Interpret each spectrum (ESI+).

{"title": "F1", "precursorMz": 210.1351, "mass": [86.9427,105.0358,133.0949,137.0836,149.0619,164.1098,167.0720,173.1283,175.0983,176.1019,192.1011,192.1232,193.1318,210.1349], "I": [3,18,30,27,47,23,21,25,27,19,27,37,38,100], "ann": ["","","","","","","","","C9H11N4+","","","C9H14N5+","","C9H16N5O+ (precursor)"]}
-> Best ion formula, uncertain: C9H16N5O+. Confidence 0.65. tR 150 s.

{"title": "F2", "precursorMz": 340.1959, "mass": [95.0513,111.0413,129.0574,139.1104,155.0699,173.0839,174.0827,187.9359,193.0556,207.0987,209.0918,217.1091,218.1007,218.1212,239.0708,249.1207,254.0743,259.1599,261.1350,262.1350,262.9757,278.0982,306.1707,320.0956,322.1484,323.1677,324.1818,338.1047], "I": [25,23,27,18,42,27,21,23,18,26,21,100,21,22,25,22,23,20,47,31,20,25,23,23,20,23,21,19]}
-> Best ion formula, uncertain: C14H30NO8+. Some main peaks are unassigned, so the spectrum may be mixed. tR 166 s.

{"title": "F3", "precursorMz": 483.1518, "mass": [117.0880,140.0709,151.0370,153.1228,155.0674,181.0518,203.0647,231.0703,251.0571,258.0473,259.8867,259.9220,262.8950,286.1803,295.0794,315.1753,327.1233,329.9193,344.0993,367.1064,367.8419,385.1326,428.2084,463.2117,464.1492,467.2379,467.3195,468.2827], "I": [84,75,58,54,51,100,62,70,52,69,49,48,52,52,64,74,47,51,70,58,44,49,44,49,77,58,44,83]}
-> Best ion formula, uncertain: C22H27O12+. A better scan would help confirm this. Some main peaks are unassigned, so the spectrum may be mixed. tR 180 s.

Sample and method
Source: Homo sapiens
Acquired on: maXis
Study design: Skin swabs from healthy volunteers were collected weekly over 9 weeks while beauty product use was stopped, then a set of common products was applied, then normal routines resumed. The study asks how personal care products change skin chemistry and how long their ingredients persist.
Method: C18 positive ESI, maXis Q-TOF
Treatment: personal products resumed
Material: skin swab, Face
Clinical group: healthy
Time: week 9
Title: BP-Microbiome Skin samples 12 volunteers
